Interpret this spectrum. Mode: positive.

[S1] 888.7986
strong (>30%): 589.553 [C39H73O3+] 603.575
medium (5-30%): 575.558 590.199 617.598 871.831
Assignment: Best ion formula, uncertain: C56H106NO6+. RT 4080 s.

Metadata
Organism or sample type: Homo sapiens
Instrument: LTQ Orbitrap Velos
Study design: Lipidomics of human 2B4 cells mock-infected or infected with icSARS-CoV or the icSARS-CoV delta ORF6 mutant at MOI 5. Cells were harvested over a time course from 0 to 72 h post-infection, with replicates per group.
Preparation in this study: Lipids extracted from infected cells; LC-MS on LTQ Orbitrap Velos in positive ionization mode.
Sample: dose: MOI 5; time: 48 h post-infection; strain: 2B4; material: cells; treatment: mock infection; method: lipidomics, positive ionization, LTQ Orbitrap Velos
Study: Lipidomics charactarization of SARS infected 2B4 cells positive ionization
